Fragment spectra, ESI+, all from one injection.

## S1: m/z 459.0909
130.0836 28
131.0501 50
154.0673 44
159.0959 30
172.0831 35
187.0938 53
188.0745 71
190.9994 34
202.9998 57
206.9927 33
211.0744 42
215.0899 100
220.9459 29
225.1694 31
No formula scored well. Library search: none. It comes off at 2.3 min.

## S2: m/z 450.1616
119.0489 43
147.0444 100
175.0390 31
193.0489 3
[M+NH4]+ of C18H24O12; probably Asperulosidic acid, CC(=O)OCC1=CC(O)C2C(C(=O)O)=COC(OC3OC(CO)C(O)C(O)C3O)C12 or a near isomer. Class: Prenol lipids. It comes off at 2.4 min.
Ranked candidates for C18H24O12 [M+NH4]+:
33% Asperulosidic acid, CC(=O)OCC1=CC(O)C2C(C(=O)O)=COC(OC3OC(CO)C(O)C(O)C3O)C12
67% something else
Peaks:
175.0390 = C10H7O3+
147.0444 = C9H7O2+
119.0489 = C8H7O+

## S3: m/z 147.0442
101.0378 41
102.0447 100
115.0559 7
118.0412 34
Ion formula probably C9H7O2+. May be an in-source fragment. Some main peaks are unassigned, so the spectrum may be mixed. It comes off at 3.0 min.

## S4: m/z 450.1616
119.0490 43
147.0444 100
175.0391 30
[M+NH4]+ of C18H24O12; probably Asperulosidic acid, CC(=O)OCC1=CC(O)C2C(C(=O)O)=COC(OC3OC(CO)C(O)C(O)C3O)C12 or a near isomer. Class: Prenol lipids. It comes off at 2.5 min.
Ranked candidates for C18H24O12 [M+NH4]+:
33% Asperulosidic acid, CC(=O)OCC1=CC(O)C2C(C(=O)O)=COC(OC3OC(CO)C(O)C(O)C3O)C12
67% something else
Peaks:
175.0391 = C10H7O3+
147.0444 = C9H7O2+
119.0490 = C8H7O+

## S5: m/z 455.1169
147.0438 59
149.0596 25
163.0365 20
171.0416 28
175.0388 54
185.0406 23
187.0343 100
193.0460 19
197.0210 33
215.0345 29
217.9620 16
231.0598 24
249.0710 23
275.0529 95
[M+Na]+ of C18H24O12; a weak lead is Asperulosidic acid, CC(=O)OCC1=CC(O)C2C(C(=O)O)=COC(OC3OC(CO)C(O)C(O)C3O)C12 or something close to it. Class: Prenol lipids. It comes off at 2.7 min.
Ranked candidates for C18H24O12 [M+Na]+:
59% Asperulosidic acid, CC(=O)OCC1=CC(O)C2C(C(=O)O)=COC(OC3OC(CO)C(O)C(O)C3O)C12
8% CC(=O)OCC1(O)C=CC2C(C(=O)O)=COC(OC3OC(CO)C(O)C(O)C3O)C21
5% 6-O-Acetylscandoside, CC(=O)OC1C=C(CO)C2C(OC3OC(CO)C(O)C(O)C3O)OC=C(C(=O)O)C12
28% something else
Peaks:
275.0529 = C12H12NaO6+
249.0710 = C11H14NaO5+
197.0210 = C10H6NaO3+
193.0460 = C8H10NaO4+
185.0406 = C6H10NaO5+
175.0388 = C10H7O3+
171.0416 = C9H8NaO2+
163.0365 = C7H8NaO3+
149.0596 = C9H9O2+
147.0438 = C9H7O2+

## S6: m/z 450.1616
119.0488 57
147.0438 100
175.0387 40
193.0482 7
[M+NH4]+ of C18H24O12; probably Asperulosidic acid, CC(=O)OCC1=CC(O)C2C(C(=O)O)=COC(OC3OC(CO)C(O)C(O)C3O)C12 or a near isomer. Class: Prenol lipids. It comes off at 2.8 min.
Ranked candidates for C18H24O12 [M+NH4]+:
33% Asperulosidic acid, CC(=O)OCC1=CC(O)C2C(C(=O)O)=COC(OC3OC(CO)C(O)C(O)C3O)C12
67% something else
Peaks:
193.0482 = C10H9O4+
175.0387 = C10H7O3+
147.0438 = C9H7O2+
119.0488 = C8H7O+

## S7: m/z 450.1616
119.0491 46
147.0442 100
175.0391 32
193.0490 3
[M+NH4]+ of C18H24O12; probably Asperulosidic acid, CC(=O)OCC1=CC(O)C2C(C(=O)O)=COC(OC3OC(CO)C(O)C(O)C3O)C12 or a near isomer. Class: Prenol lipids. It comes off at 2.6 min.
Ranked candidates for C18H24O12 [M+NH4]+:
33% Asperulosidic acid, CC(=O)OCC1=CC(O)C2C(C(=O)O)=COC(OC3OC(CO)C(O)C(O)C3O)C12
67% something else
Peaks:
175.0391 = C10H7O3+
147.0442 = C9H7O2+
119.0491 = C8H7O+

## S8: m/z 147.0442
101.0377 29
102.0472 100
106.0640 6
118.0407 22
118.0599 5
Ion formula probably C9H7O2+. This spectrum alone may not be enough to confirm it. It comes off at 2.6 min.

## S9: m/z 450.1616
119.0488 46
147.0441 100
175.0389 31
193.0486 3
[M+NH4]+ of C18H24O12; probably Asperulosidic acid, CC(=O)OCC1=CC(O)C2C(C(=O)O)=COC(OC3OC(CO)C(O)C(O)C3O)C12 or a near isomer. Class: Prenol lipids. It comes off at 2.7 min.
Ranked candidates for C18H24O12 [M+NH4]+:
33% Asperulosidic acid, CC(=O)OCC1=CC(O)C2C(C(=O)O)=COC(OC3OC(CO)C(O)C(O)C3O)C12
67% something else
Peaks:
175.0389 = C10H7O3+
147.0441 = C9H7O2+
119.0488 = C8H7O+

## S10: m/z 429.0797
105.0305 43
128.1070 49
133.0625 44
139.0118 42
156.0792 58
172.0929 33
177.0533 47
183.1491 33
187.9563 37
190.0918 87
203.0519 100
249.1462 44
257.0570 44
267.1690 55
Low-mass fragments fit 128.1070 C7H14NO+. No formula scored well. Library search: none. It comes off at 2.9 min.

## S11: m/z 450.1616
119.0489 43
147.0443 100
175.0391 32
[M+NH4]+ of C18H24O12; probably Asperulosidic acid, CC(=O)OCC1=CC(O)C2C(C(=O)O)=COC(OC3OC(CO)C(O)C(O)C3O)C12 or a near isomer. Class: Prenol lipids. It comes off at 2.4 min.
Ranked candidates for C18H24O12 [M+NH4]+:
33% Asperulosidic acid, CC(=O)OCC1=CC(O)C2C(C(=O)O)=COC(OC3OC(CO)C(O)C(O)C3O)C12
67% something else
Peaks:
175.0391 = C10H7O3+
147.0443 = C9H7O2+
119.0489 = C8H7O+

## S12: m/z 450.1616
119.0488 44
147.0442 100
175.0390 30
[M+NH4]+ of C18H24O12; probably Asperulosidic acid, CC(=O)OCC1=CC(O)C2C(C(=O)O)=COC(OC3OC(CO)C(O)C(O)C3O)C12 or a near isomer. Class: Prenol lipids. It comes off at 2.7 min.
Ranked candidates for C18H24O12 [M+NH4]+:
33% Asperulosidic acid, CC(=O)OCC1=CC(O)C2C(C(=O)O)=COC(OC3OC(CO)C(O)C(O)C3O)C12
67% something else
Peaks:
175.0390 = C10H7O3+
147.0442 = C9H7O2+
119.0488 = C8H7O+

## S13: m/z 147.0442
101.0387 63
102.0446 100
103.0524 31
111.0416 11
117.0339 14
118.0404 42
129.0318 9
Ion formula probably C9H7O2+. May be an in-source fragment. It comes off at 3.2 min.

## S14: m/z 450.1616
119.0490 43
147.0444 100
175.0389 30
[M+NH4]+ of C18H24O12; probably Asperulosidic acid, CC(=O)OCC1=CC(O)C2C(C(=O)O)=COC(OC3OC(CO)C(O)C(O)C3O)C12 or a near isomer. Class: Prenol lipids. It comes off at 2.5 min.
Ranked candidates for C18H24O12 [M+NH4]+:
33% Asperulosidic acid, CC(=O)OCC1=CC(O)C2C(C(=O)O)=COC(OC3OC(CO)C(O)C(O)C3O)C12
67% something else
Peaks:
175.0389 = C10H7O3+
147.0444 = C9H7O2+
119.0490 = C8H7O+

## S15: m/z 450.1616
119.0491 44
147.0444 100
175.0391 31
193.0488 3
[M+NH4]+ of C18H24O12; probably Asperulosidic acid, CC(=O)OCC1=CC(O)C2C(C(=O)O)=COC(OC3OC(CO)C(O)C(O)C3O)C12 or a near isomer. Class: Prenol lipids. It comes off at 2.6 min.
Ranked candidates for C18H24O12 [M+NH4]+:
33% Asperulosidic acid, CC(=O)OCC1=CC(O)C2C(C(=O)O)=COC(OC3OC(CO)C(O)C(O)C3O)C12
67% something else
Peaks:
175.0391 = C10H7O3+
147.0444 = C9H7O2+
119.0491 = C8H7O+

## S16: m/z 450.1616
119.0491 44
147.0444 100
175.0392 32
[M+NH4]+ of C18H24O12; probably Asperulosidic acid, CC(=O)OCC1=CC(O)C2C(C(=O)O)=COC(OC3OC(CO)C(O)C(O)C3O)C12 or a near isomer. Class: Prenol lipids. It comes off at 2.6 min.
Ranked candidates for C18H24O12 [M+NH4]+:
33% Asperulosidic acid, CC(=O)OCC1=CC(O)C2C(C(=O)O)=COC(OC3OC(CO)C(O)C(O)C3O)C12
67% something else
Peaks:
175.0392 = C10H7O3+
147.0444 = C9H7O2+
119.0491 = C8H7O+

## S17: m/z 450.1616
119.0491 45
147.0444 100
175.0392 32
[M+NH4]+ of C18H24O12; probably Asperulosidic acid, CC(=O)OCC1=CC(O)C2C(C(=O)O)=COC(OC3OC(CO)C(O)C(O)C3O)C12 or a near isomer. Class: Prenol lipids. It comes off at 2.6 min.
Ranked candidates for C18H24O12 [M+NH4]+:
33% Asperulosidic acid, CC(=O)OCC1=CC(O)C2C(C(=O)O)=COC(OC3OC(CO)C(O)C(O)C3O)C12
67% something else
Peaks:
175.0392 = C10H7O3+
147.0444 = C9H7O2+
119.0491 = C8H7O+

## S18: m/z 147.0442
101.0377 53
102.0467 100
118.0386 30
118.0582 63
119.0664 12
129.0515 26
Ion formula probably C9H7O2+. This spectrum alone may not be enough to confirm it. It comes off at 2.4 min.
Peaks:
102.0467 = C8H6+•
101.0377 = C8H5+

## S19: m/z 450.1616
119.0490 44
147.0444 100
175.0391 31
[M+NH4]+ of C18H24O12; probably Asperulosidic acid, CC(=O)OCC1=CC(O)C2C(C(=O)O)=COC(OC3OC(CO)C(O)C(O)C3O)C12 or a near isomer. Class: Prenol lipids. It comes off at 2.5 min.
Ranked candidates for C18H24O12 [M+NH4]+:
33% Asperulosidic acid, CC(=O)OCC1=CC(O)C2C(C(=O)O)=COC(OC3OC(CO)C(O)C(O)C3O)C12
67% something else
Peaks:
175.0391 = C10H7O3+
147.0444 = C9H7O2+
119.0490 = C8H7O+

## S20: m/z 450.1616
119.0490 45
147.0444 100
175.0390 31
[M+NH4]+ of C18H24O12; probably Asperulosidic acid, CC(=O)OCC1=CC(O)C2C(C(=O)O)=COC(OC3OC(CO)C(O)C(O)C3O)C12 or a near isomer. Class: Prenol lipids. It comes off at 2.5 min.
Ranked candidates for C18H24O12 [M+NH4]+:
33% Asperulosidic acid, CC(=O)OCC1=CC(O)C2C(C(=O)O)=COC(OC3OC(CO)C(O)C(O)C3O)C12
67% something else
Peaks:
175.0390 = C10H7O3+
147.0444 = C9H7O2+
119.0490 = C8H7O+

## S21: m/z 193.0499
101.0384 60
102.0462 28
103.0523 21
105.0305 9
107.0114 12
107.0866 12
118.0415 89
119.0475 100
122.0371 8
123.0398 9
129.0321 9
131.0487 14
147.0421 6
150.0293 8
The ion is C10H9O4+. Another ion of the same compound would help confirm this. It comes off at 3.1 min.
Peaks:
131.0487 = C9H7O+
129.0321 = C9H5O+
118.0415 = C8H6O+•
102.0462 = C8H6+•
101.0384 = C8H5+

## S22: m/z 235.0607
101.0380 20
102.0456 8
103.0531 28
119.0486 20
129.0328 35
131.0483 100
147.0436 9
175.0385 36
Ion C12H11O5+, likely [M+H]+ of C12H10O5; structure open. It comes off at 3.1 min.
Peaks:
175.0385 = C10H7O3+
147.0436 = C9H7O2+
131.0483 = C9H7O+
129.0328 = C9H5O+
119.0486 = C8H7O+
103.0531 = C8H7+
101.0380 = C8H5+

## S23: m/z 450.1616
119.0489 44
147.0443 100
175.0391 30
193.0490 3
[M+NH4]+ of C18H24O12; probably Asperulosidic acid, CC(=O)OCC1=CC(O)C2C(C(=O)O)=COC(OC3OC(CO)C(O)C(O)C3O)C12 or a near isomer. Class: Prenol lipids. It comes off at 2.7 min.
Ranked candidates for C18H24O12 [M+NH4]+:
33% Asperulosidic acid, CC(=O)OCC1=CC(O)C2C(C(=O)O)=COC(OC3OC(CO)C(O)C(O)C3O)C12
67% something else
Peaks:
175.0391 = C10H7O3+
147.0443 = C9H7O2+
119.0489 = C8H7O+

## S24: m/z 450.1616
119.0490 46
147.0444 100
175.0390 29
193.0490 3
[M+NH4]+ of C18H24O12; probably Asperulosidic acid, CC(=O)OCC1=CC(O)C2C(C(=O)O)=COC(OC3OC(CO)C(O)C(O)C3O)C12 or a near isomer. Class: Prenol lipids. It comes off at 2.6 min.
Ranked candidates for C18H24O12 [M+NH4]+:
33% Asperulosidic acid, CC(=O)OCC1=CC(O)C2C(C(=O)O)=COC(OC3OC(CO)C(O)C(O)C3O)C12
67% something else
Peaks:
175.0390 = C10H7O3+
147.0444 = C9H7O2+
119.0490 = C8H7O+

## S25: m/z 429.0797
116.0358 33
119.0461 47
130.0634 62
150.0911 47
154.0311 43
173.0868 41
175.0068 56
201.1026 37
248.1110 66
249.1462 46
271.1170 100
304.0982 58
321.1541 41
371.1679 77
Low-mass fragments fit 150.0911 C9H12NO+. No formula scored well. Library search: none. It comes off at 2.9 min.

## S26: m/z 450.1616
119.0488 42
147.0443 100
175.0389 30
[M+NH4]+ of C18H24O12; probably Asperulosidic acid, CC(=O)OCC1=CC(O)C2C(C(=O)O)=COC(OC3OC(CO)C(O)C(O)C3O)C12 or a near isomer. Class: Prenol lipids. It comes off at 2.7 min.
Ranked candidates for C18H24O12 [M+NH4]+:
33% Asperulosidic acid, CC(=O)OCC1=CC(O)C2C(C(=O)O)=COC(OC3OC(CO)C(O)C(O)C3O)C12
67% something else
Peaks:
175.0389 = C10H7O3+
147.0443 = C9H7O2+
119.0488 = C8H7O+

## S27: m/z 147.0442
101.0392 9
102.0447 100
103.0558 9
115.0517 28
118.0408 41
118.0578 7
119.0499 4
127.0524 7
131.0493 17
Ion formula probably C9H7O2+. May be an in-source fragment. Some main peaks are unassigned, so the spectrum may be mixed. It comes off at 3.0 min.

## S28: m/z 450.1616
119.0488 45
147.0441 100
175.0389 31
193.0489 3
[M+NH4]+ of C18H24O12; probably Asperulosidic acid, CC(=O)OCC1=CC(O)C2C(C(=O)O)=COC(OC3OC(CO)C(O)C(O)C3O)C12 or a near isomer. Class: Prenol lipids. It comes off at 2.4 min.
Ranked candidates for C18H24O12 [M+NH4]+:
33% Asperulosidic acid, CC(=O)OCC1=CC(O)C2C(C(=O)O)=COC(OC3OC(CO)C(O)C(O)C3O)C12
67% something else
Peaks:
175.0389 = C10H7O3+
147.0441 = C9H7O2+
119.0488 = C8H7O+

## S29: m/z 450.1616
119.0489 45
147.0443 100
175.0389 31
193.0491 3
[M+NH4]+ of C18H24O12; probably Asperulosidic acid, CC(=O)OCC1=CC(O)C2C(C(=O)O)=COC(OC3OC(CO)C(O)C(O)C3O)C12 or a near isomer. Class: Prenol lipids. It comes off at 2.5 min.
Ranked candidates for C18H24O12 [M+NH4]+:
33% Asperulosidic acid, CC(=O)OCC1=CC(O)C2C(C(=O)O)=COC(OC3OC(CO)C(O)C(O)C3O)C12
67% something else
Peaks:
175.0389 = C10H7O3+
147.0443 = C9H7O2+
119.0489 = C8H7O+

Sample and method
Organism: Oldenlandia diffusa
Acquired on: 6545 Q-TOF LC/MS
Preparation in this study: 50% ethanol extract; LC-Q-TOF (Agilent 6545), positive ion mode, data-dependent acquisition.
Sample metadata: material: herbal medicine (traditional Chinese medicine) extract; extract: 50% ethanol
Project: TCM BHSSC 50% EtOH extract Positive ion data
